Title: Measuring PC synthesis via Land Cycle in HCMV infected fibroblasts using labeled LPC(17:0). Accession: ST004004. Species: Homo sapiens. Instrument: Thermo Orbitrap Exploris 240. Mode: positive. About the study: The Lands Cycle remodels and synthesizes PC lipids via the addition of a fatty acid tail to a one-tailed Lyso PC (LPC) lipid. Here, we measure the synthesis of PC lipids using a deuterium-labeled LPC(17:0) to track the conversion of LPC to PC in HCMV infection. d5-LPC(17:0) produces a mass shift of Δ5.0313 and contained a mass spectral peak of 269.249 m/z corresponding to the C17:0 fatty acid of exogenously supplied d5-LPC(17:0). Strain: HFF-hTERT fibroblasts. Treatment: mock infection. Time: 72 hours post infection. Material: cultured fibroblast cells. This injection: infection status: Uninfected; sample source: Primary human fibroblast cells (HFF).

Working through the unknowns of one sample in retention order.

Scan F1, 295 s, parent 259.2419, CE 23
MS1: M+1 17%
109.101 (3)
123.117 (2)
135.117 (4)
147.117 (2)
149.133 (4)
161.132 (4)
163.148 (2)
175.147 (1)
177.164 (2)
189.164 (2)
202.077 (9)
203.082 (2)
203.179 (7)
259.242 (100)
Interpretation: The ion is C19H31+.
Peaks:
  109.101 C8H13+ loss of C11H18
  123.117 C9H15+ loss of C10H16
  135.117 C10H15+ loss of C9H16
  147.117 C11H15+ loss of C8H16
  149.133 C11H17+ loss of C8H14
  161.132 C12H17+ loss of C7H14
  163.148 C12H19+ loss of C7H12
  175.147 C13H19+ loss of C6H12
  177.164 C13H21+ loss of C6H10
  189.164 C14H21+ loss of C5H10
  203.179 C15H23+ loss of C4H8
  259.242 C19H31+ (precursor)

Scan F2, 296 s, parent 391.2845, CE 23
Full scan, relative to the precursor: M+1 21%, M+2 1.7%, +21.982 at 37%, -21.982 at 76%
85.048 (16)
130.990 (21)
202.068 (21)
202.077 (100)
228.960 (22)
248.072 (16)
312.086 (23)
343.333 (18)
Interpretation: Best ion formula, uncertain: C24H39O4+. This scan alone may not settle the call. Much of the strong signal is not assigned to this ion.

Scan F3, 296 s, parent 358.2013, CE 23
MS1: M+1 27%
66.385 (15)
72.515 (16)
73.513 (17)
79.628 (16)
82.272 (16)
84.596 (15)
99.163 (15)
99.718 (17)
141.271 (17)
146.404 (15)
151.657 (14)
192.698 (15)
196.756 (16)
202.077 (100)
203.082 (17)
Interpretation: Best ion formula, uncertain: C21H28NO4+. This scan alone may not settle the call. Much of the strong signal is not assigned to this ion.

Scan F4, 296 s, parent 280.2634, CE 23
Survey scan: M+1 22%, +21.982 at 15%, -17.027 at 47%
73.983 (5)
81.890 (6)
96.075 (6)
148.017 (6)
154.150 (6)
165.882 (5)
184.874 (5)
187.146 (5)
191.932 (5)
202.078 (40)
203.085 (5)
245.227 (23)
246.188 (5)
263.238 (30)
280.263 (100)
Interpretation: Best ion formula, uncertain: C18H34NO+.

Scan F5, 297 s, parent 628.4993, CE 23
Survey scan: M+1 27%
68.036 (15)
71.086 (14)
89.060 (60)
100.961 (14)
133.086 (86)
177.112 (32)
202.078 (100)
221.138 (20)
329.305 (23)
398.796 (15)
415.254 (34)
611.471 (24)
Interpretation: Best ion formula, uncertain: C32H70NO10+.
Peaks:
  71.086 C5H11+
  89.060 C4H9O2+
  133.086 C6H13O3+
  177.112 C8H17O4+
  221.138 C10H21O5+
  329.305 C20H41O3+
  415.254 C18H39O10+
  611.471 C32H67O10+ loss of NH3

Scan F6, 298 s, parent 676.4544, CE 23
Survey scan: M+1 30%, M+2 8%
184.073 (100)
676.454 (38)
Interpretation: The ion is C35H67NO9P+. This scan alone may not settle the call.
Peaks:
  184.073 C5H15NO4P+
  676.454 C35H67NO9P+ (precursor)

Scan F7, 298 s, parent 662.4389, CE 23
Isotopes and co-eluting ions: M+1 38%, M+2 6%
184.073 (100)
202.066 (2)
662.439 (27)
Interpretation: C34H65NO9P+; most likely C34H66NO10P as [M+H-H2O]+. No structure assigned. Likely class: Glycerophospholipids.
Peaks:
  184.073 C5H15NO4P+
  662.439 C34H65NO9P+ (precursor)

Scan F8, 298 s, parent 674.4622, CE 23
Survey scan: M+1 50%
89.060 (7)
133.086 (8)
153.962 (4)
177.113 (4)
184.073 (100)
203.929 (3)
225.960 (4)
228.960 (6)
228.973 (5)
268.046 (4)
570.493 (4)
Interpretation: No confident formula. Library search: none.

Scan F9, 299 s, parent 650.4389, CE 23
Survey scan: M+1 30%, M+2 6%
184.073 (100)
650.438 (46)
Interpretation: Tentatively the lipid PC 25:1;O (C33H64NO9P, [M+H]+). This scan alone may not settle the call.
Peaks:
  184.073 C5H15NO4P+
  650.438 C33H65NO9P+ (precursor)

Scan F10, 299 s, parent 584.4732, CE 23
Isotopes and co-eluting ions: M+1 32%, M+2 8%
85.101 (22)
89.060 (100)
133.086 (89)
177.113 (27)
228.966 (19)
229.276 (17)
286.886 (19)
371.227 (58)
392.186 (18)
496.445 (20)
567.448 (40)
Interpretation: Tentatively CCCCCCCCCCCCCCOCCOCCOCCOCCOCCOCCOCCOCCO or a related isomer (C30H62O9, [M+NH4]+).
Peaks:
  85.101 C6H13+
  89.060 C4H9O2+
  133.086 C6H13O3+
  177.113 C8H17O4+
  371.227 C16H35O9+
  567.448 C30H63O9+ loss of NH3
Structure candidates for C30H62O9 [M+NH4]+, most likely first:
  0.68 CCCCCCCCCCCCCCOCCOCCOCCOCCOCCOCCOCCOCCO
  0.32 other

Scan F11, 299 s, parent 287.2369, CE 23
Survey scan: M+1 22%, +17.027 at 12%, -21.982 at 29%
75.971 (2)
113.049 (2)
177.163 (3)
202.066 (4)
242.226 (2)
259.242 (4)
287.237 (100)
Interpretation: Best ion formula, uncertain: C20H31O+.

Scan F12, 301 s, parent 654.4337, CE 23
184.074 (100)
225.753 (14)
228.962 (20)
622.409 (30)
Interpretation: Best ion formula, uncertain: C32H65NO10P+. Another ion of the same compound would help confirm this. The spectrum may be mixed.
Peaks:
  184.074 C5H15NO4P+
  622.409 C31H61NO9P+ loss of CH4O

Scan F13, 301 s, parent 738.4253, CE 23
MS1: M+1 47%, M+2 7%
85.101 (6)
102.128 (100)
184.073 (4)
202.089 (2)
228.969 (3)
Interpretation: No confident formula. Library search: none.

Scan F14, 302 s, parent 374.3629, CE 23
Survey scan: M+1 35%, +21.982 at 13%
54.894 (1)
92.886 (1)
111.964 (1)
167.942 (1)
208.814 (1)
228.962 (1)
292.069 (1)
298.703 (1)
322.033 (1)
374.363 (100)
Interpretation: Best ion formula, uncertain: C22H48NO3+. This scan alone may not settle the call.

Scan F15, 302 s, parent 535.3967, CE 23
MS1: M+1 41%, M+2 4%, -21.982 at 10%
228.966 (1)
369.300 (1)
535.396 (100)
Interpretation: Best ion formula, uncertain: C30H56NaO6+. Another ion of the same compound would help confirm this.
Peaks:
  369.300 C22H41O4+ loss of C8H15NaO2
  535.396 C30H56NaO6+ (precursor)

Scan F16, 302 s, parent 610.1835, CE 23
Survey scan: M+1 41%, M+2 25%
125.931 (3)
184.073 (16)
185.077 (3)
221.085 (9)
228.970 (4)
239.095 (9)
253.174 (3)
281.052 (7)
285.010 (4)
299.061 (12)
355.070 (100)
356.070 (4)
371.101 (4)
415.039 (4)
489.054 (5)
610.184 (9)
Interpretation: Likely siloxane background ion.
